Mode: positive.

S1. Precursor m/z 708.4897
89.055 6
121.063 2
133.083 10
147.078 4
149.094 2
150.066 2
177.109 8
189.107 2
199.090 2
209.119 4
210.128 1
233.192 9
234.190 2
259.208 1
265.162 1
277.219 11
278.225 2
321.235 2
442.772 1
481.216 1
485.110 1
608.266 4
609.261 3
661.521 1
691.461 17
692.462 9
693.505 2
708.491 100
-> Composition C36H70NO12+; not identified further. This scan alone may not settle the call. It comes off at 9.2 min.

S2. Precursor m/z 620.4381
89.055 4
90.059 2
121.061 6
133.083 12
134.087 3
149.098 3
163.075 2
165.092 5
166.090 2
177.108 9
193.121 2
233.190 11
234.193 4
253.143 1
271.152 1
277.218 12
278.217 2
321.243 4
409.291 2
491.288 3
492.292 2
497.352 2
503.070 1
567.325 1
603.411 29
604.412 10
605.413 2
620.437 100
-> Composition C32H62NO10+; not identified further. This scan alone may not settle the call. It comes off at 9.2 min.

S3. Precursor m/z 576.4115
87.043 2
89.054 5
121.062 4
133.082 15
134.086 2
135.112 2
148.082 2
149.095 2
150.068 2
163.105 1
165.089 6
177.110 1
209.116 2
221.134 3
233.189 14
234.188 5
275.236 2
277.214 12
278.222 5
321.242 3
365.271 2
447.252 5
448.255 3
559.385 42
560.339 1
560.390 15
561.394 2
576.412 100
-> Likely Anapoe-X-114, CC(C)(C)CC(C)(C)c1ccc(OCCOCCOCCOCCOCCOCCOCCOCCO)cc1 (C30H54O9, [M+NH4]+). Likely class: Benzene and substituted derivatives. It comes off at 9.2 min.
Candidates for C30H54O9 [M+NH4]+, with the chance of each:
- Anapoe-X-114, CC(C)(C)CC(C)(C)c1ccc(OCCOCCOCCOCCOCCOCCOCCOCCO)cc1, p=0.73
- CCCCCCCCc1ccc(OCCOCCOCCOCCOCCOCCOCCOCCO)cc1, p=0.04
- other, p=0.23
Annotated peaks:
- m/z 149.095 C10H13O+
- m/z 165.089 C10H13O2+
- m/z 209.116 C12H17O3+
- m/z 233.189 C16H25O+ (piece *CCOc1ccc(C(C)(C)CC(C)(C)C)cc1)
- m/z 275.236 C19H31O+
- m/z 277.214 C18H29O2+ (piece *CCOCCOc1ccc(C(C)(C)CC(C)(C)C)cc1)
- m/z 448.255 C21H38NO9+
- m/z 559.385 C30H55O9+ loss of NH3
- m/z 576.412 C30H58NO9+ precursor

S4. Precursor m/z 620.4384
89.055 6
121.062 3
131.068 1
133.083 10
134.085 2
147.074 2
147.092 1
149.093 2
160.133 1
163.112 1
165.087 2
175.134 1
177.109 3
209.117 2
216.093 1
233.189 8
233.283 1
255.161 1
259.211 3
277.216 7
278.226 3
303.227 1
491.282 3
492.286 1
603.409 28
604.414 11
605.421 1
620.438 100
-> [M+NH4]+ of C32H58O10; best candidate, uncertain: Igepal CA, CC(C)(C)CC(C)(C)c1ccc(OCCOCCOCCOCCOCCOCCOCCOCCOCCO)cc1. Likely class: Benzene and substituted derivatives. It comes off at 9.2 min.
Candidates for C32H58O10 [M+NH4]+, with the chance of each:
- Igepal CA, CC(C)(C)CC(C)(C)c1ccc(OCCOCCOCCOCCOCCOCCOCCOCCOCCO)cc1, p=0.57
- CCCCCCCCc1ccc(OCCOCCOCCOCCOCCOCCOCCOCCOCCO)cc1, p=0.13
- other, p=0.30
Annotated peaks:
- m/z 163.112 C11H15O+
- m/z 209.117 C12H17O3+
- m/z 233.189 C16H25O+
- m/z 277.216 C18H29O2+
- m/z 491.282 C24H43O10+
- m/z 603.409 C32H59O10+ loss of NH3
- m/z 620.438 C32H62NO10+ precursor

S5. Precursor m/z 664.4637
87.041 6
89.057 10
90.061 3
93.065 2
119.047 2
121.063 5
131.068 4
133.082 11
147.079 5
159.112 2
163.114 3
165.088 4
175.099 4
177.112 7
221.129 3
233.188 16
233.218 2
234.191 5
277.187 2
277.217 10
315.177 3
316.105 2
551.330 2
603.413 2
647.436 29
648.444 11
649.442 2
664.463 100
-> [M+NH4]+ of C34H62O11; best candidate, uncertain: Oxtoxynol-10, CC(C)(C)CC(C)(C)c1ccc(OCCOCCOCCOCCOCCOCCOCCOCCOCCOCCO)cc1. Likely class: Benzene and substituted derivatives. It comes off at 9.2 min.
Candidates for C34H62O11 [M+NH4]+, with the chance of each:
- Oxtoxynol-10, CC(C)(C)CC(C)(C)c1ccc(OCCOCCOCCOCCOCCOCCOCCOCCOCCOCCO)cc1, p=0.57
- CCCCCCCCc1ccc(OCCOCCOCCOCCOCCOCCOCCOCCOCCOCCO)cc1, p=0.10
- CCCCCC(C)(C)c1ccc(OCCOCCOCCOCCOCCOCCOCCOCCOCCOCCO)cc1, p=0.04
- other, p=0.29
Annotated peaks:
- m/z 119.047 C8H7O+
- m/z 121.063 C8H9O+
- m/z 147.079 C10H11O+
- m/z 177.112 C8H17O4+
- m/z 233.188 C16H25O+
- m/z 277.217 C18H29O2+
- m/z 315.177 C16H27O6+
- m/z 316.105 C13H18NO8+
- m/z 603.413 C32H59O10+ loss of C2H7NO
- m/z 647.436 C34H63O11+ loss of NH3
- m/z 664.463 C34H66NO11+ precursor

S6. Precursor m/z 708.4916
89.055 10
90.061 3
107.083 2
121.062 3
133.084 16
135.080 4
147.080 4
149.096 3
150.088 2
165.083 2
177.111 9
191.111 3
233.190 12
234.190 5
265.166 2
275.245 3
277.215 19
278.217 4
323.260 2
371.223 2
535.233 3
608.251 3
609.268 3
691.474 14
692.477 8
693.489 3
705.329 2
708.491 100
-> C36H70NO12+; most likely C36H66O12 as [M+NH4]+. No structure assigned. This scan alone may not settle the call. It comes off at 9.3 min.
Candidates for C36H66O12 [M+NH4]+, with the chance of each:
- Octoxynol-11, CC(C)(C)CC(C)(C)c1ccc(OCCOCCOCCOCCOCCOCCOCCOCCOCCOCCOCCO)cc1, p=0.25
- CCCCCCCCc1ccc(OCCOCCOCCOCCOCCOCCOCCOCCOCCOCCOCCO)cc1, p=0.24
- other, p=0.51
Annotated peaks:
- m/z 133.084 C6H13O3+
- m/z 135.080 C9H11O+
- m/z 147.080 C10H11O+
- m/z 149.096 C10H13O+
- m/z 177.111 C8H17O4+
- m/z 233.190 C16H25O+
- m/z 277.215 C18H29O2+
- m/z 708.491 C36H70NO12+ precursor

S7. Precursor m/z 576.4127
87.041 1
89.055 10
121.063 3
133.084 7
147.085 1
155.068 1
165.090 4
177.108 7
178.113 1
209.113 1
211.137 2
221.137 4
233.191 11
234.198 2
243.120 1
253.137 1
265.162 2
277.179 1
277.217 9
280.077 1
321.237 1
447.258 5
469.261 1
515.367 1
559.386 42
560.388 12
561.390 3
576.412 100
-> Likely Anapoe-X-114, CC(C)(C)CC(C)(C)c1ccc(OCCOCCOCCOCCOCCOCCOCCOCCO)cc1 (C30H54O9, [M+NH4]+). Likely class: Benzene and substituted derivatives. It comes off at 9.3 min.
Candidates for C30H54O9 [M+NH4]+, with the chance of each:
- Anapoe-X-114, CC(C)(C)CC(C)(C)c1ccc(OCCOCCOCCOCCOCCOCCOCCOCCO)cc1, p=0.74
- CCCCCCCCc1ccc(OCCOCCOCCOCCOCCOCCOCCOCCO)cc1, p=0.04
- other, p=0.22
Annotated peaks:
- m/z 121.063 C8H9O+
- m/z 133.084 C6H13O3+ (piece *CCOCCOCCO)
- m/z 165.090 C10H13O2+
- m/z 221.137 C10H21O5+ (piece *CCOCCOCCOCCOCCO)
- m/z 233.191 C16H25O+ (piece *CCOc1ccc(C(C)(C)CC(C)(C)C)cc1)
- m/z 265.162 C12H25O6+ (piece *CCOCCOCCOCCOCCOCCO)
- m/z 277.217 C18H29O2+ (piece *CCOCCOc1ccc(C(C)(C)CC(C)(C)C)cc1)
- m/z 447.258 C22H39O9+ (piece *c1ccc(OCCOCCOCCOCCOCCOCCOCCOCCO)cc1)
- m/z 559.386 C30H55O9+ loss of NH3
- m/z 576.412 C30H58NO9+ precursor

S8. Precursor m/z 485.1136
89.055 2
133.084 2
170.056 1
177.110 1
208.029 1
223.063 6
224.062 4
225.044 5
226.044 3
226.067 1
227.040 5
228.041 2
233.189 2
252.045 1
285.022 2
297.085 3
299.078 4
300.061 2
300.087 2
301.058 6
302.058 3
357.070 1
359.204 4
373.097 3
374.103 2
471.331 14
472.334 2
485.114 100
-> Tentative composition C23H21F3N2NaO3S+. This ion alone may not settle the call. It comes off at 9.2 min.

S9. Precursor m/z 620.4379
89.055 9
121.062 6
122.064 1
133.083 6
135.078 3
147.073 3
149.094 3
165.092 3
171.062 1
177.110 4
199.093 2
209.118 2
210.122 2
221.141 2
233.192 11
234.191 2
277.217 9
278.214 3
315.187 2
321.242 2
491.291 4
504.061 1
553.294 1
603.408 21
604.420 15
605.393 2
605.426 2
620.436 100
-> C32H62NO10+; most likely C32H58O10 as [M+NH4]+. No structure assigned. This scan alone may not settle the call. It comes off at 9.2 min.
Candidates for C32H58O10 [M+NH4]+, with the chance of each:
- CCCCCCCCc1ccc(OCCOCCOCCOCCOCCOCCOCCOCCOCCO)cc1, p=0.35
- CC(C)CCCCCc1ccc(OCCOCCOCCOCCOCCOCCOCCOCCOCCO)cc1, p=0.09
- other, p=0.56
Annotated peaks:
- m/z 149.094 C10H13O+
- m/z 165.092 C10H13O2+
- m/z 177.110 C8H17O4+
- m/z 209.118 C12H17O3+
- m/z 277.217 C18H29O2+
- m/z 321.242 C20H33O3+
- m/z 603.408 C32H59O10+ loss of NH3
- m/z 620.436 C32H62NO10+ precursor

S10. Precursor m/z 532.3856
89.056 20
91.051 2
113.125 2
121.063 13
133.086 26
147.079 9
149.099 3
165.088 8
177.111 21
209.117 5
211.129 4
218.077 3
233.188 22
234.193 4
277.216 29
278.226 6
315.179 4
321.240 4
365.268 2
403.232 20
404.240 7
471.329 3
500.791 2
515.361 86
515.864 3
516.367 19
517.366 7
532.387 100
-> Composition C28H54NO8+; not identified further. Likely class: Benzene and substituted derivatives. It comes off at 9.3 min.
Annotated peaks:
- m/z 121.063 C8H9O+
- m/z 147.079 C10H11O+
- m/z 209.117 C12H17O3+
- m/z 233.188 C16H25O+
- m/z 277.216 C18H29O2+
- m/z 315.179 C16H27O6+
- m/z 403.232 C20H35O8+
- m/z 532.387 C28H54NO8+ precursor

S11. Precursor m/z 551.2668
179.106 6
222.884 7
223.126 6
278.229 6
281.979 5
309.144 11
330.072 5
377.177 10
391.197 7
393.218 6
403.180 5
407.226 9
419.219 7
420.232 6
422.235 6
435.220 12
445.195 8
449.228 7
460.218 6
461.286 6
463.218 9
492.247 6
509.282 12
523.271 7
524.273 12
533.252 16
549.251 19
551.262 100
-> Mass differences fit H2O to 533.252, CO to 523.271. It comes off at 9.1 min.

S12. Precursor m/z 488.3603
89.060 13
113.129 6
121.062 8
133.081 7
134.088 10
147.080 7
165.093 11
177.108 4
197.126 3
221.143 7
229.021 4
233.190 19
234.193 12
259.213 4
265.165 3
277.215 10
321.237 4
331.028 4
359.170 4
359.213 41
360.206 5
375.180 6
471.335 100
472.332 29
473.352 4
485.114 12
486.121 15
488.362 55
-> Composition C26H50NO7+; not identified further. This scan alone may not settle the call. It comes off at 9.3 min.

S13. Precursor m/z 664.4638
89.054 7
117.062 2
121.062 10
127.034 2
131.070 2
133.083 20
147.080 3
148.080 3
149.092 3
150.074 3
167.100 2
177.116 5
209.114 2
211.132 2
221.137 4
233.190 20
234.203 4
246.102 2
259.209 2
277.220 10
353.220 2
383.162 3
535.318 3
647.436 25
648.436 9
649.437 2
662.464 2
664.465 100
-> Composition C34H66NO11+; not identified further. This scan alone may not settle the call. It comes off at 9.2 min.

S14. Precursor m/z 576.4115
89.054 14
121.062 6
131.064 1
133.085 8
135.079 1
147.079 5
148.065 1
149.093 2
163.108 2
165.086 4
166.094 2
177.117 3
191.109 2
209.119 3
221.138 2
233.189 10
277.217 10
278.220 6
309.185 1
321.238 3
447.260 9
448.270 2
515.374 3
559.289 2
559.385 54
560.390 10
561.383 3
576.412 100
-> [M+NH4]+ of C30H54O9; best candidate, uncertain: Anapoe-X-114, CC(C)(C)CC(C)(C)c1ccc(OCCOCCOCCOCCOCCOCCOCCOCCO)cc1. Likely class: Benzene and substituted derivatives. It comes off at 9.2 min.
Candidates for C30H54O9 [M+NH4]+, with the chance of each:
- Anapoe-X-114, CC(C)(C)CC(C)(C)c1ccc(OCCOCCOCCOCCOCCOCCOCCOCCO)cc1, p=0.57
- CCCCCCCCc1ccc(OCCOCCOCCOCCOCCOCCOCCOCCO)cc1, p=0.04
- other, p=0.39
Annotated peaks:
- m/z 133.085 C6H13O3+
- m/z 147.079 C10H11O+
- m/z 221.138 C10H21O5+
- m/z 233.189 C16H25O+
- m/z 277.217 C18H29O2+
- m/z 447.260 C22H39O9+
- m/z 559.385 C30H55O9+ loss of NH3
- m/z 576.412 C30H58NO9+ precursor

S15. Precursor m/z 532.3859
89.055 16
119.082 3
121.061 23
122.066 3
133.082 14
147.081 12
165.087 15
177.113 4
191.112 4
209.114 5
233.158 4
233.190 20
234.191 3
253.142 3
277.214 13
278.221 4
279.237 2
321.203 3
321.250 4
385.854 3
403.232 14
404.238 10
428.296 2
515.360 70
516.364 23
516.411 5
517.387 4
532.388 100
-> Likely CC(C)(C)CC(C)(C)c1ccc(OCCOCCOCCOCCOCCOCCOCCO)cc1 (C28H50O8, [M+NH4]+). It comes off at 9.2 min.
Candidates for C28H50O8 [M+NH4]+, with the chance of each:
- CC(C)(C)CC(C)(C)c1ccc(OCCOCCOCCOCCOCCOCCOCCO)cc1, p=0.74
- CCCCCC(C)(C)c1ccc(OCCOCCOCCOCCOCCOCCOCCO)cc1, p=0.04
- other, p=0.22
Annotated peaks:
- m/z 147.081 C10H11O+
- m/z 233.190 C16H25O+ (piece *CCOc1ccc(C(C)(C)CC(C)(C)C)cc1)
- m/z 253.142 C14H21O4+
- m/z 277.214 C18H29O2+ (piece *CCOCCOc1ccc(C(C)(C)CC(C)(C)C)cc1)
- m/z 403.232 C20H35O8+ (piece *c1ccc(OCCOCCOCCOCCOCCOCCOCCO)cc1)
- m/z 515.360 C28H51O8+ loss of NH3
- m/z 532.388 C28H54NO8+ precursor

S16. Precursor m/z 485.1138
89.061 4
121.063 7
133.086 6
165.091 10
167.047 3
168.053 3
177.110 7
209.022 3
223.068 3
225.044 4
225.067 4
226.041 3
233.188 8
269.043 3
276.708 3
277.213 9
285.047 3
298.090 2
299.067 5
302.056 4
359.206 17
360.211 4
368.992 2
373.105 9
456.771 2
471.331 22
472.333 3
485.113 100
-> Tentative composition C23H21F3N2NaO3S+. This ion alone may not settle the call. It comes off at 9.2 min.

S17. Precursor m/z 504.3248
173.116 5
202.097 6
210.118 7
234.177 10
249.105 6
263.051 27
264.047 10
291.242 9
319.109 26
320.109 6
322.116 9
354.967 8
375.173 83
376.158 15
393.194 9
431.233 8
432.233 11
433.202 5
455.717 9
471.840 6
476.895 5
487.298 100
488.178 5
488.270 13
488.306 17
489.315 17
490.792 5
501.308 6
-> Tentative composition C29H47NO4P+. It comes off at 8.9 min.
Candidates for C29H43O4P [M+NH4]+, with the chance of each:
- CC(C)(C)c1cc2c(c(C(C)(C)C)c1)OP(=O)(O)Oc1c(cc(C(C)(C)C)cc1C(C)(C)C)C2, p=0.47
- other, p=0.53
Annotated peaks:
- m/z 319.109 C17H20O4P+
- m/z 375.173 C21H28O4P+
- m/z 431.233 C25H36O4P+ loss of C4H11N
- m/z 487.298 C29H44O4P+ loss of NH3

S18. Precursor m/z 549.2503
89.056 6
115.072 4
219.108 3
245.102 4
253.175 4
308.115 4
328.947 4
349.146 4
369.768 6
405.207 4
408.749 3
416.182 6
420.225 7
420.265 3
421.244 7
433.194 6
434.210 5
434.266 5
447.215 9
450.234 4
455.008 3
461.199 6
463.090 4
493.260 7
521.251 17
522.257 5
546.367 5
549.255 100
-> Mass differences fit CO to 521.251. It comes off at 9.2 min.

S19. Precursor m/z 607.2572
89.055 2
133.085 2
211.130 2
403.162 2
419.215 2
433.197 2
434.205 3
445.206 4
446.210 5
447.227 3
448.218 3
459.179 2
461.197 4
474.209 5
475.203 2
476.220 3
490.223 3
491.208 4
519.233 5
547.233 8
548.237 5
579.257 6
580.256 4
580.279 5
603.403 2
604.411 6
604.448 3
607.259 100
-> Tentative composition C35H35N4O6+. This scan alone may not settle the call. It comes off at 9.0 min.
Annotated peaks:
- m/z 211.130 C7H19N2O5+
- m/z 434.205 C25H28N3O4+
- m/z 446.210 C31H28NO2+
- m/z 448.218 C26H30N3O4+
- m/z 461.197 C29H25N4O2+
- m/z 474.209 C32H28NO3+
- m/z 490.223 C29H32NO6+
- m/z 491.208 C30H27N4O3+
- m/z 547.233 C33H31N4O4+ loss of C2H4O2
- m/z 579.257 C34H35N4O5+ loss of CO
- m/z 607.259 C35H35N4O6+ precursor

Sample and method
Species: Citrus sinensis
MS platform: maXis 4G
Study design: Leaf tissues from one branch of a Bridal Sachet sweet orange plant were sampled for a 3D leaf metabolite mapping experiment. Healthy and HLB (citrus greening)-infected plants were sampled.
Material: leaf
Extract: ethanol (100%)
Project: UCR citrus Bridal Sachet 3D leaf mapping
Keywords: citrus, orange, HLB, greening, leaf
Repository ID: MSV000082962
